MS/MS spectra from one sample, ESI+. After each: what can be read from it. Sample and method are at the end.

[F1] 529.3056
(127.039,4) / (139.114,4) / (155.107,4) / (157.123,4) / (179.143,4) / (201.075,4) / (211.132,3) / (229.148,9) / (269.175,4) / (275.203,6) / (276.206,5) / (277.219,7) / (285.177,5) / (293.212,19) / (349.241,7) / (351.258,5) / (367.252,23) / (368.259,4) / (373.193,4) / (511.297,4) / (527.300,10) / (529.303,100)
Losses from the precursor: H2O to 511.297, C6H10O5 to 367.252, C6H12O6 to 349.241. No confident formula. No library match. Retention 776 s.

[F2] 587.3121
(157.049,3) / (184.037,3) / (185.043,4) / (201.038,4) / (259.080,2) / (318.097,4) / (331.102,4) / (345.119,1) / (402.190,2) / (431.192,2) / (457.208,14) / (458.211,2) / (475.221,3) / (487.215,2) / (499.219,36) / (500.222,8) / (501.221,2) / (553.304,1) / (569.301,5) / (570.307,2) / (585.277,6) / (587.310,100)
Losses from the precursor: H2O to 569.301. Tentative formulas, best first: C33H44N2NaO6+, score 0.14. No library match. Retention 770 s.

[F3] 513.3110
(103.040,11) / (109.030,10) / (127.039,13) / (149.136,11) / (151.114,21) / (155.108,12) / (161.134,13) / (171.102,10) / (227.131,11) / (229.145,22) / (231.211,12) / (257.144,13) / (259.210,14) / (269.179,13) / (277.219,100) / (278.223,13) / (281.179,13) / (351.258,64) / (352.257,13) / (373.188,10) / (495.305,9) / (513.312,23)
Losses from the precursor: C6H10O5 to 351.258. No confident formula. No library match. Retention 858 s.

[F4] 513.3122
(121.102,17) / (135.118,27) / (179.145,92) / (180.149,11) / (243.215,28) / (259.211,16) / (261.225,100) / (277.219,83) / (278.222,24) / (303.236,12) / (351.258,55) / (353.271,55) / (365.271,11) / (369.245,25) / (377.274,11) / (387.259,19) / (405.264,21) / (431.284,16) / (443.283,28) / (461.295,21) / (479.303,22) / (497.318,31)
Losses from the precursor: C6H10O5 to 351.258. Tentative formulas, best first: C24H49O9S+, score 0.23. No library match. Retention 832 s.

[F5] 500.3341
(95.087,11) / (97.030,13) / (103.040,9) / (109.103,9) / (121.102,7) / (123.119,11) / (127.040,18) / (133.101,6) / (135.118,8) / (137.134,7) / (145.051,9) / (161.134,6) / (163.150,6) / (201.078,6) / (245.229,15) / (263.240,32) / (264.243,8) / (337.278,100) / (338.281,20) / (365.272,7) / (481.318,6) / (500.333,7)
Small ions: 163.150 C12H19+, 137.134 C10H17+, 135.118 C10H15+, 123.119 C9H15+, 109.103 C8H13+, 95.087 C7H11+. No confident formula. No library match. Retention 1067 s.

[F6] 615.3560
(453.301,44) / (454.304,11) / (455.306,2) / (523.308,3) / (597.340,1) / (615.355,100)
Losses from the precursor: C6H10O5 to 453.301. Tentative formulas, best first: C27H55N2O11S+, score 0.21. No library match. Retention 571 s.

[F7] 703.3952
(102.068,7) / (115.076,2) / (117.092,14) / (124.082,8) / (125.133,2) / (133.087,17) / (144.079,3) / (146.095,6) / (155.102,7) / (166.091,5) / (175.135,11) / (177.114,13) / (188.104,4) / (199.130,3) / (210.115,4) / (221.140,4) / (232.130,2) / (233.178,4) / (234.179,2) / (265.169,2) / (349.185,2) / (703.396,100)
Small ions: 125.133 C9H17+. No confident formula. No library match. Retention 1023 s.

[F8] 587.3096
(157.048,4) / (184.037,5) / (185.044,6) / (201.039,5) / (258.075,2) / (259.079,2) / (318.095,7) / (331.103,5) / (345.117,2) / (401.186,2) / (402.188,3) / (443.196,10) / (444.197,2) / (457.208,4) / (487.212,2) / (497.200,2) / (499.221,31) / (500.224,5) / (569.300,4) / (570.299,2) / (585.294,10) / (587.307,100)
Losses from the precursor: H2O to 569.300. Tentative formulas, best first: C27H48NaO12+, score 0.23. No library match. Retention 748 s.

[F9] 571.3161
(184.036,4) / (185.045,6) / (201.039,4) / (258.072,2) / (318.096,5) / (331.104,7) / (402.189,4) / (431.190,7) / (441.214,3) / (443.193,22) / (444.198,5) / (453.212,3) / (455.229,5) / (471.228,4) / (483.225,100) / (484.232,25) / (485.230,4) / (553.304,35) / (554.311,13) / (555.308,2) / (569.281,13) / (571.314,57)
Losses from the precursor: H2O to 553.304. Tentative formulas, best first: C29H47O11+, score 0.78. If right, neutral C29H46O11, [M+H]+. Assuming C29H47O11+: fragment formulas: 553.304 C29H45O10+, 483.225 C24H35O10+, 471.228 C23H35O10+, 455.229 C23H35O9+, 443.193 C21H31O10+, 431.190 C20H31O10+, 331.104 C14H19O9+, 201.039 C8H9O6+, 185.045 C8H9O5+. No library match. Retention 857 s.

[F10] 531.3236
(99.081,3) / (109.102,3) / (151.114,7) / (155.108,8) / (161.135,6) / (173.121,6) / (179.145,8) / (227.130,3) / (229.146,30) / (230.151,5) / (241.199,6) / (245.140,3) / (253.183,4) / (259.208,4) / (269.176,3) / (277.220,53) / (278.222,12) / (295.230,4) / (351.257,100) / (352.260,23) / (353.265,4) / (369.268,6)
Losses from the precursor: C6H12O6 to 351.257. Tentative formulas, best first: C33H43N2O4+, score 0.14. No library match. Retention 859 s.

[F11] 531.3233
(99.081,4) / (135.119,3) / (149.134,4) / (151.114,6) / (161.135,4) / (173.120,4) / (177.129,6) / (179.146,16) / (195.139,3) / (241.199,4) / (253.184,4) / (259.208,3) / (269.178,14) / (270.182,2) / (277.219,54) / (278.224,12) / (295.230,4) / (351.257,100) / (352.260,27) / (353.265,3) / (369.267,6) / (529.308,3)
Losses from the precursor: C6H12O6 to 351.257. Tentative formulas, best first: C27H47O10+, score 0.12. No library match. Retention 853 s.

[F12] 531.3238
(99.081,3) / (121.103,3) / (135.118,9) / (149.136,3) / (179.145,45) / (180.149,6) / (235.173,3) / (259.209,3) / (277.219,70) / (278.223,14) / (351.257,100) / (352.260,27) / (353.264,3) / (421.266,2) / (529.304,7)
Losses from the precursor: C6H12O6 to 351.257. Small ions: 135.118 C10H15+. No confident formula. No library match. Retention 846 s.

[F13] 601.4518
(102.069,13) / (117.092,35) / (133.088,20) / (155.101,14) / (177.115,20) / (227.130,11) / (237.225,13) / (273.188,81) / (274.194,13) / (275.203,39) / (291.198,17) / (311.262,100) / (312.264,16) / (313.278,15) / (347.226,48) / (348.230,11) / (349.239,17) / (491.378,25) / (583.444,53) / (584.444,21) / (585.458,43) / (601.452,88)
Losses from the precursor: H2O to 583.444. Tentative formulas, best first: C37H61O6+, score 0.89. If right, neutral C37H60O6, [M+H]+. Assuming C37H61O6+: peaks explained: 583.444 C37H59O5+, 491.378 C30H51O5+, 349.239 C21H33O4+, 347.226 C21H31O4+, 313.278 C19H37O3+, 311.262 C19H35O3+, 291.198 C18H27O3+, 275.203 C18H27O2+, 273.188 C18H25O2+, 237.225 C16H29O+, 227.130 C12H19O4+, 117.092 C6H13O2+. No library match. Retention 1046 s.

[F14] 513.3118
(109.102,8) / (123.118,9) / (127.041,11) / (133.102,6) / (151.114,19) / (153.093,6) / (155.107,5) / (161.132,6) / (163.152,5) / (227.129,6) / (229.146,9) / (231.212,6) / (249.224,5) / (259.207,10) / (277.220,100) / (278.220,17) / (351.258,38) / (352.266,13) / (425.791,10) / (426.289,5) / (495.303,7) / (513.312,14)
Best ion formula, uncertain: C27H45O9+. Retention 870 s.
Assigned peaks: 513.312 = precursor; 495.303 = C27H43O8+ (loss of H2O); 351.258 = C21H35O4+; 277.220 = C18H29O2+; 259.207 = C18H27O+; 249.224 = C17H29O+; 231.212 = C17H27+; 229.146 = C12H21O4+; 227.129 = C12H19O4+; 153.093 = C9H13O2+; 151.114 = C10H15O+; 127.041 = C6H7O3+; 123.118 = C9H15+; 109.102 = C8H13+

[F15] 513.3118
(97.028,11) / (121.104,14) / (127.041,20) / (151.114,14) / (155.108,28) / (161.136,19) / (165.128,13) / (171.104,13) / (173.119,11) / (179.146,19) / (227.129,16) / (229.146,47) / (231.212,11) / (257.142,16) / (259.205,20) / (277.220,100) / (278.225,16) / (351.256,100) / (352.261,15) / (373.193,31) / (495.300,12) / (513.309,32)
Losses from the precursor: H2O to 495.300, C6H10O5 to 351.256. Tentative formulas, best first: C24H49O9S+, score 0.61. If right, neutral C24H48O9S, [M+H]+. Assuming C24H49O9S+: assigned ions: 495.300 C24H47O8S+, 373.193 C15H33O8S+, 259.205 C18H27O+, 257.142 C13H21O5+, 231.212 C17H27+, 229.146 C12H21O4+, 227.129 C12H19O4+, 179.146 C12H19O+, 173.119 C9H17O3+, 171.104 C9H15O3+, 165.128 C11H17O+, 161.136 C9H21S+, 151.114 C10H15O+, 127.041 C6H7O3+, 121.104 C9H13+, 97.028 C5H5O2+. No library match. Retention 863 s.

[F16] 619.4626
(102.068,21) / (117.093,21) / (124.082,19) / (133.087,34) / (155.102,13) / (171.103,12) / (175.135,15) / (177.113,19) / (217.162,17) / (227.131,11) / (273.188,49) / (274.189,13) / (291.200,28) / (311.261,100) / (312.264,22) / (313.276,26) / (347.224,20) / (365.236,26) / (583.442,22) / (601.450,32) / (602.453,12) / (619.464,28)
Best ion formula, uncertain: C37H63O7+. Retention 1037 s.
Assigned peaks: 619.464 = precursor; 601.450 = C37H61O6+ (loss of H2O); 583.442 = C37H59O5+ (loss of 2 H2O); 365.236 = C21H33O5+; 347.224 = C21H31O4+; 313.276 = C19H37O3+; 311.261 = C19H35O3+; 291.200 = C18H27O3+; 273.188 = C18H25O2+; 227.131 = C12H19O4+; 217.162 = C15H21O+; 175.135 = C9H19O3+; 171.103 = C9H15O3+; 117.093 = C6H13O2+

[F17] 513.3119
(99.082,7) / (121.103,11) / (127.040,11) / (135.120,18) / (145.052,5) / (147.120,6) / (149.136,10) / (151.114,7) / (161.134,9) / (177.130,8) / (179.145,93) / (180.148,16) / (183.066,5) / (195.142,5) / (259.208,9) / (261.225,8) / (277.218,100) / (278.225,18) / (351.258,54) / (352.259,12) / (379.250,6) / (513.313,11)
Losses from the precursor: C6H10O5 to 351.258. Small ions: 135.120 C10H15+, 121.103 C9H13+. No confident formula. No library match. Retention 844 s.

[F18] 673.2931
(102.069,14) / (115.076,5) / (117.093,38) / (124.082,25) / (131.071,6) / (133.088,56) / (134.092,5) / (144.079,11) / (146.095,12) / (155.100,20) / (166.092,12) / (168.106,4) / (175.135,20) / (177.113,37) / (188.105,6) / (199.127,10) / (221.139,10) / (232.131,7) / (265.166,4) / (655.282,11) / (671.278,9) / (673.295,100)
Losses from the precursor: H2O to 655.282. No confident formula. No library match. Retention 1035 s.

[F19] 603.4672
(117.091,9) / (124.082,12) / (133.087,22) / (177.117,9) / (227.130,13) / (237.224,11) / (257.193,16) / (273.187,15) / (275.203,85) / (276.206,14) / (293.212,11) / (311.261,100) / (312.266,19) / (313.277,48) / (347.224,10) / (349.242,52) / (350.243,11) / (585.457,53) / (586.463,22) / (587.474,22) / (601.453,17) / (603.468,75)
Best ion formula, uncertain: C37H63O6+. Retention 1053 s.
Assigned peaks: 603.468 = precursor; 585.457 = C37H61O5+ (loss of H2O); 349.242 = C21H33O4+; 347.224 = C21H31O4+; 313.277 = C19H37O3+; 311.261 = C19H35O3+; 293.212 = C18H29O3+; 275.203 = C18H27O2+; 273.187 = C18H25O2+; 257.193 = C18H25O+; 237.224 = C16H29O+; 227.130 = C12H19O4+; 117.091 = C6H13O2+

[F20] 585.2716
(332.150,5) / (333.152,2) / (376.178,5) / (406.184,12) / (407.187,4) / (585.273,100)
C27H46KO11+; most likely C27H46O11 as [M+K]+. No structure assigned. Another ion of the same compound would help confirm this. Retention 806 s.

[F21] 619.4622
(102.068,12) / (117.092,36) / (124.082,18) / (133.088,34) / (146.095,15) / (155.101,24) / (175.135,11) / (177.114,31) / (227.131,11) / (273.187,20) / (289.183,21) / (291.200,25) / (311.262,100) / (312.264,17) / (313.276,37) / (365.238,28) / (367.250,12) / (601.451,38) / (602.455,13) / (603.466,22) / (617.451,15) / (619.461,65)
Best ion formula, uncertain: C37H63O7+. Retention 1050 s.
Assigned peaks: 619.461 = precursor; 601.451 = C37H61O6+ (loss of H2O); 367.250 = C21H35O5+; 365.238 = C21H33O5+; 313.276 = C19H37O3+; 311.262 = C19H35O3+; 291.200 = C18H27O3+; 289.183 = C18H25O3+; 273.187 = C18H25O2+; 227.131 = C12H19O4+; 175.135 = C9H19O3+; 117.092 = C6H13O2+

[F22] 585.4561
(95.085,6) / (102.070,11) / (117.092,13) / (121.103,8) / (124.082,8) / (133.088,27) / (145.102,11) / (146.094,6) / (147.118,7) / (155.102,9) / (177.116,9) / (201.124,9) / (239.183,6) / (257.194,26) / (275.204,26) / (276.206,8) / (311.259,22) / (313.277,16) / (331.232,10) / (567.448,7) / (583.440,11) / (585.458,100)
Best ion formula, uncertain: C37H61O5+. Retention 1054 s.
Assigned peaks: 585.458 = precursor; 567.448 = C37H59O4+ (loss of H2O); 331.232 = C21H31O3+; 313.277 = C19H37O3+; 311.259 = C19H35O3+; 275.204 = C18H27O2+; 257.194 = C18H25O+; 239.183 = C18H23+; 147.118 = C11H15+; 145.102 = C11H13+; 121.103 = C9H13+; 117.092 = C6H13O2+; 95.085 = C7H11+

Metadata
Source: Nostoc calcicola
Acquired on: impact
Sample: fraction: BB2
Dataset: Fractionation of strain 142 and 5
Repository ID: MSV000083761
